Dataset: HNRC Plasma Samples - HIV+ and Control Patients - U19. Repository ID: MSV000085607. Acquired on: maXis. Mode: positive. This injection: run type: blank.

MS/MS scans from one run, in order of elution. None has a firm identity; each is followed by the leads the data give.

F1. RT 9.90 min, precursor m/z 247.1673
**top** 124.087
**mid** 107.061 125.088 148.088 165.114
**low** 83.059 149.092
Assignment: Ion formula probably C12H19N6+. Estimated probability 0.74.
Annotated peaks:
  m/z 107.061 C6H7N2+
  m/z 124.087 C6H10N3+
  m/z 165.114 C8H13N4+ (C4H6N2 lost)

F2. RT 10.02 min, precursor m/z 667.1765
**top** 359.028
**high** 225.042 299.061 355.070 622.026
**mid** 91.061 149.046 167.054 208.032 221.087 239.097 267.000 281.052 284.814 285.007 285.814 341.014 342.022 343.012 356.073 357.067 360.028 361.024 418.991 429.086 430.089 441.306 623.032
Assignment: Likely siloxane background ion. Estimated probability 0.95.

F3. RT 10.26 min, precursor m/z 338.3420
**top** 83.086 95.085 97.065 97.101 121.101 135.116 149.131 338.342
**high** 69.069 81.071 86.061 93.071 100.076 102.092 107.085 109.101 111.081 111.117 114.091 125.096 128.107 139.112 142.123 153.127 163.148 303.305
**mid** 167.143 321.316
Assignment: Ion C22H44NO+, likely [M+H]+ of C22H43NO; structure open. Class: Fatty Acyls. Estimated probability 0.95.
Annotated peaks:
  m/z 69.069 C5H9+
  m/z 81.071 C6H9+
  m/z 83.086 C6H11+
  m/z 86.061 C4H8NO+
  m/z 93.071 C7H9+
  m/z 95.085 C7H11+
  m/z 97.065 C6H9O+
  m/z 97.101 C7H13+
  m/z 100.076 C5H10NO+
  m/z 102.092 C5H12NO+
  m/z 107.085 C8H11+
  m/z 109.101 C8H13+
  m/z 111.081 C7H11O+
  m/z 111.117 C8H15+
  m/z 114.091 C6H12NO+
  m/z 121.101 C9H13+
  m/z 125.096 C8H13O+
  m/z 128.107 C7H14NO+
  m/z 135.116 C10H15+
  m/z 139.112 C9H15O+
  m/z 142.123 C8H16NO+
  m/z 153.127 C10H17O+
  m/z 163.148 C12H19+
  m/z 167.143 C11H19O+
  m/z 303.305 C22H39+ (H2O + NH3 lost)
  m/z 321.316 C22H41O+ (NH3 lost)
  m/z 338.342 C22H44NO+ (precursor)

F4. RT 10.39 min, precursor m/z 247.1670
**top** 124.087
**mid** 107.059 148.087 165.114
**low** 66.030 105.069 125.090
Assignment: Ion formula probably C12H19N6+. Estimated probability 0.74.
Annotated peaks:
  m/z 107.059 C6H7N2+
  m/z 124.087 C6H10N3+
  m/z 148.087 C8H10N3+ (C4H9N3 lost)
  m/z 165.114 C8H13N4+ (C4H6N2 lost)

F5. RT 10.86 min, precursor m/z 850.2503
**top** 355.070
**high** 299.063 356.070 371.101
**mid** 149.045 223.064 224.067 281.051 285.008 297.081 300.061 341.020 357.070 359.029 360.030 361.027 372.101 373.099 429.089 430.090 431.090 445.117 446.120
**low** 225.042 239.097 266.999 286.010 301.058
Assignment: Likely siloxane background ion. Estimated probability 0.95.

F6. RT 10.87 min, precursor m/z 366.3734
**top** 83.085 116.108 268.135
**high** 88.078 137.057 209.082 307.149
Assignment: Ion formula probably C24H48NO+. Much of the strong signal is not assigned to this ion.

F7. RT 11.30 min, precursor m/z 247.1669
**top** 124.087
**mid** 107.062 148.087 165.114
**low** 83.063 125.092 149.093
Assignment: Ion formula probably C12H19N6+. Estimated probability 0.74.
Annotated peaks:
  m/z 124.087 C6H10N3+
  m/z 148.087 C8H10N3+ (C4H9N3 lost)
  m/z 165.114 C8H13N4+ (C4H6N2 lost)

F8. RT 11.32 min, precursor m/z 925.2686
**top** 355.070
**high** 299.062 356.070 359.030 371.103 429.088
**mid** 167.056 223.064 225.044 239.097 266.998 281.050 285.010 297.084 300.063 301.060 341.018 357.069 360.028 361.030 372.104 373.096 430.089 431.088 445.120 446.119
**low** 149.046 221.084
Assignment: Likely siloxane background ion. Estimated probability 0.95.

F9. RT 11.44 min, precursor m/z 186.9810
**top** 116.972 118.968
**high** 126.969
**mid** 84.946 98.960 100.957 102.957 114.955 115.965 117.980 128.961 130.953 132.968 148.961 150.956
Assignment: Likely inorganic or metal-containing ion. Estimated probability 0.80.

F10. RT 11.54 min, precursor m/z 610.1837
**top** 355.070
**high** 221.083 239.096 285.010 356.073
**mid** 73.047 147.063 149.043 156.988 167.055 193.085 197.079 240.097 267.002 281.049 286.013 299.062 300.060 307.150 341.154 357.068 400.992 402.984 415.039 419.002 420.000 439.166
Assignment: Likely siloxane background ion. Estimated probability 0.95.

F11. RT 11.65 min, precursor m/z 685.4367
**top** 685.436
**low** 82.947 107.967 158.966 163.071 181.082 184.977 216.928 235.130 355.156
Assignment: Ion formula probably C42H63NaO4P+. Another ion of the same compound would help confirm this.

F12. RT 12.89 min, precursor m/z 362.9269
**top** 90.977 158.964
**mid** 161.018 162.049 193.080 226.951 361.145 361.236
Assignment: Likely inorganic or metal-containing ion. Estimated probability 0.80.

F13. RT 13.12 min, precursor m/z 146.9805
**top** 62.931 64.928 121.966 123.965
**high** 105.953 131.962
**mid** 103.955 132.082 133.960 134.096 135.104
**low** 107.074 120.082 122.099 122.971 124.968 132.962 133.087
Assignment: Likely inorganic or metal-containing ion. Estimated probability 0.80.

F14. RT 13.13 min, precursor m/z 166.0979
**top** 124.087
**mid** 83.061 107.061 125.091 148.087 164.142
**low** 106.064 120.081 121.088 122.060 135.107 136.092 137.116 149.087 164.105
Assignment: Ion C8H12N3O+, likely [M+H]+ of C8H11N3O; structure open. A better scan would help confirm this. Estimated probability 0.89.
Annotated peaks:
  m/z 124.087 C6H10N3+ (C2H2O lost)
  m/z 148.087 C8H10N3+ (H2O lost)

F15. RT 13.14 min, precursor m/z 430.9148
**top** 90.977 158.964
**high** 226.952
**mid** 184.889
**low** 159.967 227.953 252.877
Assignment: Reads as salt cluster ion (C6H6O12Na7+). Estimated probability 0.84.

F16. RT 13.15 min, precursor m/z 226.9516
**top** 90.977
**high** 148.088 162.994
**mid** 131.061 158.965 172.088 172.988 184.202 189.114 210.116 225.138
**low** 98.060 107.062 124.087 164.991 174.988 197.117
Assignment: Reads as salt cluster ion (C3HO4F3Na3+). Estimated probability 0.94.

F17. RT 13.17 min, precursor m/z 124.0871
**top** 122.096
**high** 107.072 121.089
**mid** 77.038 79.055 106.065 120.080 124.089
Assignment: Composition C6H10N3+; not identified further. Possibly formed in the source. Much of the strong signal is not assigned to this ion.

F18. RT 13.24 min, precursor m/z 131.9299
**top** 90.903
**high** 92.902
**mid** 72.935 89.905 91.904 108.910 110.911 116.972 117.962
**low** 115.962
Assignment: Likely inorganic or metal-containing ion. Estimated probability 0.80.

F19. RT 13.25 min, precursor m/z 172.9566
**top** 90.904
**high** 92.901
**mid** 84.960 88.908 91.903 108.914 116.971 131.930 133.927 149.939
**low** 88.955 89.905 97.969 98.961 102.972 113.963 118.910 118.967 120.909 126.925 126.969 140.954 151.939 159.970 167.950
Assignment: Likely inorganic or metal-containing ion. Estimated probability 0.80.
